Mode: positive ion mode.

{"id": "S1", "pepmass": 183.1513, "mz": [72.0819, 73.0864, 85.0653, 137.1310, 141.9586, 156.1384, 157.1394, 183.1488], "rel_int": [46, 2, 6, 1, 1, 100, 9, 43], "ann": ["", "", "C5H9O+ (C5H10N2 lost)", "", "", "C9H18NO+ (HCN lost)", "", "C10H19N2O+ (precursor)"]}
C10H19N2O+; most likely C10H18N2O as [M+H]+. No structure assigned. A better scan would help confirm this. RT = 1.0 min.
Ranked candidates: N-(1-cyano-2-methylpropyl)-3-methylbutanamide, CC(C)CC(=O)NC(C#N)C(C)C as [M+H]+, p=0.07 | Valrocemide, CCCC(CCC)C(=O)NCC(N)=O as [M+H-H2O]+, p=0.03 | N-(1-cyano-2-methylpropyl)-2,2-dimethylpropanamide, CC(C)C(C#N)NC(=O)C(C)(C)C as [M+H]+, p=0.03 | not listed, p=0.87

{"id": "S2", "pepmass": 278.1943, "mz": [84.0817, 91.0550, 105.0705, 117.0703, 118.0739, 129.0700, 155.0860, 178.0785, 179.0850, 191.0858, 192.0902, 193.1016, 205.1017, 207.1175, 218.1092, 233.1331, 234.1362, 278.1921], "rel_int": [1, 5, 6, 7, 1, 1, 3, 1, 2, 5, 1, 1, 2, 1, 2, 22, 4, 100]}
Losses from the precursor: C2H7N to 233.1331. Fragments with one fitting formula: 117.0703 C9H9+, 105.0705 C8H9+. No confident formula. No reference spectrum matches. RT = 0.9 min

{"id": "S3", "pepmass": 243.1245, "mz": [81.0729, 109.0990, 113.0604, 113.0781, 123.1184, 134.1014, 139.0494, 141.0939, 180.1786, 183.1403, 184.2168, 191.1446, 193.0208, 210.1546, 224.1667, 225.1920, 226.1864, 227.1261], "rel_int": [6, 7, 100, 15, 5, 7, 6, 7, 5, 18, 6, 7, 6, 5, 9, 10, 11, 6], "ann": ["", "", "C6H9O2+", "", "", "", "", "", "", "", "", "", "", "", "", "", "", ""]}
Best ion formula, uncertain: C12H19O5+. RT = 1.1 min.
Ranked candidates for C12H18O5 [M+H]+: C=C(C)C(=O)OCCOCCOC(=O)C(=C)C, p=0.38 | not listed, p=0.62

{"id": "S4", "pepmass": 183.1513, "mz": [72.0820, 73.0853, 85.0656, 156.1391, 157.1423, 183.1494], "rel_int": [36, 2, 3, 100, 8, 43], "ann": ["", "", "", "C9H18NO+ (HCN lost)", "", "C10H19N2O+ (precursor)"]}
C10H19N2O+; most likely C10H18N2O as [M+H]+. No structure assigned. A better scan would help confirm this. RT = 0.9 min

{"id": "S5", "pepmass": 183.1510, "mz": [72.0824, 73.0865, 73.1028, 85.0646, 137.1348, 141.9550, 156.1387, 157.1423, 159.9735, 159.9777, 183.1489], "rel_int": [43, 3, 1, 2, 2, 1, 100, 7, 1, 1, 39], "ann": ["", "", "", "", "", "", "C9H18NO+ (HCN lost)", "", "", "", "C10H19N2O+ (precursor)"]}
C10H19N2O+; most likely C10H18N2O as [M+H]+. No structure assigned. A better scan would help confirm this. RT = 1.1 min.
Ranked candidates: N-(1-cyano-2-methylpropyl)-3-methylbutanamide, CC(C)CC(=O)NC(C#N)C(C)C as [M+H]+, p=0.07 | Valrocemide, CCCC(CCC)C(=O)NCC(N)=O as [M+H-H2O]+, p=0.04 | N-(1-cyano-2-methylpropyl)-2,2-dimethylpropanamide, CC(C)C(C#N)NC(=O)C(C)(C)C as [M+H]+, p=0.03 | not listed, p=0.86

{"id": "S6", "pepmass": 183.1511, "mz": [72.0819, 73.0855, 85.0648, 95.0836, 97.9680, 137.1327, 141.9545, 156.1381, 157.1421, 183.1490], "rel_int": [47, 3, 3, 1, 1, 3, 1, 100, 10, 39], "ann": ["", "", "", "", "", "", "", "C9H18NO+ (HCN lost)", "", "C10H19N2O+ (precursor)"]}
C10H19N2O+; most likely C10H18N2O as [M+H]+. No structure assigned. A better scan would help confirm this. RT = 1.2 min.
Ranked candidates: N-(1-cyano-2-methylpropyl)-3-methylbutanamide, CC(C)CC(=O)NC(C#N)C(C)C as [M+H]+, p=0.07 | Valrocemide, CCCC(CCC)C(=O)NCC(N)=O as [M+H-H2O]+, p=0.03 | N-(1-cyano-2-methylpropyl)-2,2-dimethylpropanamide, CC(C)C(C#N)NC(=O)C(C)(C)C as [M+H]+, p=0.03 | not listed, p=0.87

{"id": "S7", "pepmass": 183.1511, "mz": [72.0818, 73.0838, 85.0648, 156.1390, 157.1403, 159.9680, 165.1268, 183.1493], "rel_int": [48, 2, 4, 100, 7, 2, 1, 43], "ann": ["", "", "C5H9O+ (C5H10N2 lost)", "C9H18NO+ (HCN lost)", "", "", "", "C10H19N2O+ (precursor)"]}
C10H19N2O+; most likely C10H18N2O as [M+H]+. No structure assigned. A better scan would help confirm this. RT = 1.1 min.
Ranked candidates: N-(1-cyano-2-methylpropyl)-3-methylbutanamide, CC(C)CC(=O)NC(C#N)C(C)C as [M+H]+, p=0.07 | Valrocemide, CCCC(CCC)C(=O)NCC(N)=O as [M+H-H2O]+, p=0.04 | N-(1-cyano-2-methylpropyl)-2,2-dimethylpropanamide, CC(C)C(C#N)NC(=O)C(C)(C)C as [M+H]+, p=0.03 | not listed, p=0.86

{"id": "S8", "pepmass": 183.1512, "mz": [72.0816, 73.0846, 85.0638, 156.1384, 157.1417, 183.1483], "rel_int": [39, 3, 3, 100, 9, 36], "ann": ["C4H10N+", "", "", "C9H18NO+ (HCN lost)", "", "C10H19N2O+ (precursor)"]}
Best ion formula, uncertain: C10H19N2O+. RT = 1.0 min

{"id": "S9", "pepmass": 183.1509, "mz": [72.0823, 73.0872, 85.0640, 137.1319, 156.1385, 157.1421, 183.1492], "rel_int": [42, 2, 5, 3, 100, 9, 39], "ann": ["", "", "C5H9O+ (C5H10N2 lost)", "", "C9H18NO+ (HCN lost)", "", "C10H19N2O+ (precursor)"]}
C10H19N2O+; most likely C10H18N2O as [M+H]+. No structure assigned. A better scan would help confirm this. RT = 1.1 min.
Ranked candidates: N-(1-cyano-2-methylpropyl)-3-methylbutanamide, CC(C)CC(=O)NC(C#N)C(C)C as [M+H]+, p=0.07 | Valrocemide, CCCC(CCC)C(=O)NCC(N)=O as [M+H-H2O]+, p=0.04 | N-(1-cyano-2-methylpropyl)-2,2-dimethylpropanamide, CC(C)C(C#N)NC(=O)C(C)(C)C as [M+H]+, p=0.03 | not listed, p=0.86

{"id": "S10", "pepmass": 183.1508, "mz": [72.0820, 85.0660, 131.9724, 137.1340, 141.9596, 156.1388, 157.1410, 165.1265, 183.1494], "rel_int": [45, 5, 1, 4, 2, 100, 11, 1, 45], "ann": ["", "", "", "", "", "C9H18NO+ (HCN lost)", "", "", "C10H19N2O+ (precursor)"]}
C10H19N2O+; most likely C10H18N2O as [M+H]+. No structure assigned. A better scan would help confirm this. RT = 1.2 min.
Ranked candidates: N-(1-cyano-2-methylpropyl)-3-methylbutanamide, CC(C)CC(=O)NC(C#N)C(C)C as [M+H]+, p=0.07 | Valrocemide, CCCC(CCC)C(=O)NCC(N)=O as [M+H-H2O]+, p=0.04 | N-(1-cyano-2-methylpropyl)-2,2-dimethylpropanamide, CC(C)C(C#N)NC(=O)C(C)(C)C as [M+H]+, p=0.03 | not listed, p=0.86

{"id": "S11", "pepmass": 183.1509, "mz": [72.0824, 73.0854, 85.0656, 95.0899, 137.1313, 141.9689, 156.1382, 157.1406, 159.9674, 183.1487], "rel_int": [51, 4, 3, 1, 3, 1, 100, 6, 2, 55], "ann": ["", "", "", "", "", "", "C9H18NO+ (HCN lost)", "", "", "C10H19N2O+ (precursor)"]}
C10H19N2O+; most likely C10H18N2O as [M+H]+. No structure assigned. A better scan would help confirm this. RT = 1.1 min.
Ranked candidates: N-(1-cyano-2-methylpropyl)-3-methylbutanamide, CC(C)CC(=O)NC(C#N)C(C)C as [M+H]+, p=0.07 | Valrocemide, CCCC(CCC)C(=O)NCC(N)=O as [M+H-H2O]+, p=0.04 | N-(1-cyano-2-methylpropyl)-2,2-dimethylpropanamide, CC(C)C(C#N)NC(=O)C(C)(C)C as [M+H]+, p=0.03 | not listed, p=0.86

{"id": "S12", "pepmass": 183.1512, "mz": [72.0819, 73.0851, 85.0658, 137.1343, 156.1381, 157.1400, 183.1486], "rel_int": [44, 3, 5, 1, 100, 8, 48], "ann": ["", "", "", "", "C9H18NO+ (HCN lost)", "", "C10H19N2O+ (precursor)"]}
C10H19N2O+; most likely C10H18N2O as [M+H]+. No structure assigned. A better scan would help confirm this. RT = 1.0 min.
Ranked candidates: N-(1-cyano-2-methylpropyl)-3-methylbutanamide, CC(C)CC(=O)NC(C#N)C(C)C as [M+H]+, p=0.07 | Valrocemide, CCCC(CCC)C(=O)NCC(N)=O as [M+H-H2O]+, p=0.04 | N-(1-cyano-2-methylpropyl)-2,2-dimethylpropanamide, CC(C)C(C#N)NC(=O)C(C)(C)C as [M+H]+, p=0.03 | not listed, p=0.86

{"id": "S13", "pepmass": 183.1509, "mz": [72.0333, 72.0819, 73.0853, 85.0668, 97.9659, 100.0748, 113.9652, 137.1331, 141.9583, 156.1384, 157.1421, 165.1281, 183.1493], "rel_int": [1, 34, 2, 2, 1, 1, 1, 6, 3, 100, 4, 1, 38], "ann": ["", "", "", "", "", "", "", "", "", "C9H18NO+ (HCN lost)", "", "", "C10H19N2O+ (precursor)"]}
C10H19N2O+; most likely C10H18N2O as [M+H]+. No structure assigned. A better scan would help confirm this. RT = 1.2 min.
Ranked candidates: N-(1-cyano-2-methylpropyl)-3-methylbutanamide, CC(C)CC(=O)NC(C#N)C(C)C as [M+H]+, p=0.07 | Valrocemide, CCCC(CCC)C(=O)NCC(N)=O as [M+H-H2O]+, p=0.04 | N-(1-cyano-2-methylpropyl)-2,2-dimethylpropanamide, CC(C)C(C#N)NC(=O)C(C)(C)C as [M+H]+, p=0.03 | not listed, p=0.86

{"id": "S14", "pepmass": 183.1510, "mz": [72.0816, 73.0840, 85.0664, 137.1315, 141.9578, 156.1382, 157.1415, 183.1485], "rel_int": [42, 4, 3, 2, 2, 100, 6, 39], "ann": ["C4H10N+", "", "", "", "", "C9H18NO+ (HCN lost)", "", "C10H19N2O+ (precursor)"]}
C10H19N2O+; most likely C10H18N2O as [M+H]+. No structure assigned. A better scan would help confirm this. RT = 1.0 min.
Ranked candidates: N-(1-cyano-2-methylpropyl)-3-methylbutanamide, CC(C)CC(=O)NC(C#N)C(C)C as [M+H]+, p=0.07 | Valrocemide, CCCC(CCC)C(=O)NCC(N)=O as [M+H-H2O]+, p=0.04 | N-(1-cyano-2-methylpropyl)-2,2-dimethylpropanamide, CC(C)C(C#N)NC(=O)C(C)(C)C as [M+H]+, p=0.03 | not listed, p=0.86

{"id": "S15", "pepmass": 183.1512, "mz": [72.0818, 73.0868, 85.0665, 113.9747, 137.1336, 141.9590, 156.1386, 157.1420, 183.1492], "rel_int": [42, 2, 3, 1, 4, 2, 100, 7, 34], "ann": ["", "", "", "", "", "", "C9H18NO+ (HCN lost)", "", "C10H19N2O+ (precursor)"]}
C10H19N2O+; most likely C10H18N2O as [M+H]+. No structure assigned. A better scan would help confirm this. RT = 1.1 min.
Ranked candidates: N-(1-cyano-2-methylpropyl)-3-methylbutanamide, CC(C)CC(=O)NC(C#N)C(C)C as [M+H]+, p=0.07 | Valrocemide, CCCC(CCC)C(=O)NCC(N)=O as [M+H-H2O]+, p=0.03 | N-(1-cyano-2-methylpropyl)-2,2-dimethylpropanamide, CC(C)C(C#N)NC(=O)C(C)(C)C as [M+H]+, p=0.03 | not listed, p=0.87

{"id": "S16", "pepmass": 183.1510, "mz": [72.0820, 73.0857, 85.0677, 97.9701, 137.1326, 141.9595, 156.1388, 157.1416, 183.1483], "rel_int": [35, 2, 2, 2, 3, 2, 100, 8, 41], "ann": ["", "", "", "", "", "", "C9H18NO+ (HCN lost)", "", "C10H19N2O+ (precursor)"]}
C10H19N2O+; most likely C10H18N2O as [M+H]+. No structure assigned. A better scan would help confirm this. RT = 1.2 min.
Ranked candidates: N-(1-cyano-2-methylpropyl)-3-methylbutanamide, CC(C)CC(=O)NC(C#N)C(C)C as [M+H]+, p=0.07 | Valrocemide, CCCC(CCC)C(=O)NCC(N)=O as [M+H-H2O]+, p=0.04 | N-(1-cyano-2-methylpropyl)-2,2-dimethylpropanamide, CC(C)C(C#N)NC(=O)C(C)(C)C as [M+H]+, p=0.03 | not listed, p=0.86

{"id": "S17", "pepmass": 183.1510, "mz": [72.0821, 73.0815, 85.0660, 97.9701, 130.9639, 137.1320, 141.9561, 156.1383, 157.1412, 159.9713, 183.1486], "rel_int": [44, 1, 6, 1, 1, 3, 1, 100, 10, 3, 45], "ann": ["", "", "", "", "", "", "", "C9H18NO+ (HCN lost)", "", "", "C10H19N2O+ (precursor)"]}
C10H19N2O+; most likely C10H18N2O as [M+H]+. No structure assigned. A better scan would help confirm this. RT = 1.2 min.
Ranked candidates: N-(1-cyano-2-methylpropyl)-3-methylbutanamide, CC(C)CC(=O)NC(C#N)C(C)C as [M+H]+, p=0.07 | Valrocemide, CCCC(CCC)C(=O)NCC(N)=O as [M+H-H2O]+, p=0.04 | N-(1-cyano-2-methylpropyl)-2,2-dimethylpropanamide, CC(C)C(C#N)NC(=O)C(C)(C)C as [M+H]+, p=0.03 | not listed, p=0.86

{"id": "S18", "pepmass": 183.1514, "mz": [72.0822, 73.0866, 85.0666, 156.1388, 157.1409, 183.1491], "rel_int": [37, 2, 5, 100, 9, 44], "ann": ["", "", "", "C9H18NO+ (HCN lost)", "", "C10H19N2O+ (precursor)"]}
Best ion formula, uncertain: C10H19N2O+. RT = 1.0 min

{"id": "S19", "pepmass": 183.1508, "mz": [72.0816, 72.1057, 85.0636, 123.0810, 137.1350, 141.9601, 156.1389, 157.1416, 159.9679, 183.1489], "rel_int": [43, 1, 2, 1, 5, 2, 100, 10, 2, 35], "ann": ["C4H10N+", "", "", "", "", "", "C9H18NO+ (HCN lost)", "", "", "C10H19N2O+ (precursor)"]}
C10H19N2O+; most likely C10H18N2O as [M+H]+. No structure assigned. A better scan would help confirm this. RT = 1.2 min.
Ranked candidates: N-(1-cyano-2-methylpropyl)-3-methylbutanamide, CC(C)CC(=O)NC(C#N)C(C)C as [M+H]+, p=0.07 | Valrocemide, CCCC(CCC)C(=O)NCC(N)=O as [M+H-H2O]+, p=0.04 | N-(1-cyano-2-methylpropyl)-2,2-dimethylpropanamide, CC(C)C(C#N)NC(=O)C(C)(C)C as [M+H]+, p=0.03 | not listed, p=0.86

{"id": "S20", "pepmass": 183.1511, "mz": [72.0819, 73.0861, 85.0633, 141.9592, 156.1390, 157.1420, 183.1496], "rel_int": [29, 2, 3, 1, 100, 10, 42], "ann": ["", "", "", "", "C9H18NO+ (HCN lost)", "", "C10H19N2O+ (precursor)"]}
C10H19N2O+; most likely C10H18N2O as [M+H]+. No structure assigned. A better scan would help confirm this. RT = 1.1 min.
Ranked candidates: N-(1-cyano-2-methylpropyl)-3-methylbutanamide, CC(C)CC(=O)NC(C#N)C(C)C as [M+H]+, p=0.07 | Valrocemide, CCCC(CCC)C(=O)NCC(N)=O as [M+H-H2O]+, p=0.04 | N-(1-cyano-2-methylpropyl)-2,2-dimethylpropanamide, CC(C)C(C#N)NC(=O)C(C)(C)C as [M+H]+, p=0.03 | not listed, p=0.86

{"id": "S21", "pepmass": 183.1512, "mz": [72.0819, 73.0860, 85.0674, 156.1386, 157.1414, 183.1491], "rel_int": [49, 2, 3, 100, 7, 36], "ann": ["", "", "", "C9H18NO+ (HCN lost)", "", "C10H19N2O+ (precursor)"]}
Best ion formula, uncertain: C10H19N2O+. RT = 1.0 min

{"id": "S22", "pepmass": 243.1244, "mz": [77.0346, 113.0594, 113.0881, 114.0605, 135.1138, 140.0380, 144.0656, 144.1014, 147.1214, 151.0729, 166.0961, 166.1346, 167.1122, 183.0611, 183.1475, 188.8593, 225.1471, 227.0542], "rel_int": [3, 100, 4, 3, 4, 3, 6, 5, 5, 4, 5, 3, 4, 4, 14, 5, 3, 5], "ann": ["", "C6H9O2+", "", "", "", "", "", "", "", "", "", "", "", "", "", "", "", ""]}
Best ion formula, uncertain: C12H19O5+. RT = 1.1 min

{"id": "S23", "pepmass": 183.1510, "mz": [72.0817, 73.0851, 85.0639, 137.1327, 141.9571, 156.1385, 157.1421, 159.9680, 183.1493], "rel_int": [39, 1, 1, 5, 1, 100, 9, 1, 42], "ann": ["C4H10N+", "", "", "", "", "C9H18NO+ (HCN lost)", "", "", "C10H19N2O+ (precursor)"]}
C10H19N2O+; most likely C10H18N2O as [M+H]+. No structure assigned. A better scan would help confirm this. RT = 1.1 min.
Ranked candidates: N-(1-cyano-2-methylpropyl)-3-methylbutanamide, CC(C)CC(=O)NC(C#N)C(C)C as [M+H]+, p=0.07 | Valrocemide, CCCC(CCC)C(=O)NCC(N)=O as [M+H-H2O]+, p=0.04 | N-(1-cyano-2-methylpropyl)-2,2-dimethylpropanamide, CC(C)C(C#N)NC(=O)C(C)(C)C as [M+H]+, p=0.03 | not listed, p=0.86

{"id": "S24", "pepmass": 183.1512, "mz": [72.0821, 73.0854, 85.0658, 137.1305, 156.1384, 157.1428, 183.1483], "rel_int": [41, 1, 3, 1, 100, 8, 43], "ann": ["", "", "", "", "C9H18NO+ (HCN lost)", "", "C10H19N2O+ (precursor)"]}
C10H19N2O+; most likely C10H18N2O as [M+H]+. No structure assigned. A better scan would help confirm this. RT = 1.0 min.
Ranked candidates: N-(1-cyano-2-methylpropyl)-3-methylbutanamide, CC(C)CC(=O)NC(C#N)C(C)C as [M+H]+, p=0.07 | Valrocemide, CCCC(CCC)C(=O)NCC(N)=O as [M+H-H2O]+, p=0.03 | N-(1-cyano-2-methylpropyl)-2,2-dimethylpropanamide, CC(C)C(C#N)NC(=O)C(C)(C)C as [M+H]+, p=0.03 | not listed, p=0.87

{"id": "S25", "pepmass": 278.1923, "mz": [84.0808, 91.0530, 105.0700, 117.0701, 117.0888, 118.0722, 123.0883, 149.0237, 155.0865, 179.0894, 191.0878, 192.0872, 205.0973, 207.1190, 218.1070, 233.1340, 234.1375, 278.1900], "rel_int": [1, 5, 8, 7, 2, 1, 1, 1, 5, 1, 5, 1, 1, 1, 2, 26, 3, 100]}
Best ion formula, uncertain: C20H24N+. A better scan would help confirm this. RT = 1.2 min

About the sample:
Species: Euphorbia hyssopifolia
MS platform: Maxis II q-TOF
Preparation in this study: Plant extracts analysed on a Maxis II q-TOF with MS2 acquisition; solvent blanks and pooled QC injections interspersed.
Material: stem
Study: Various plant parts
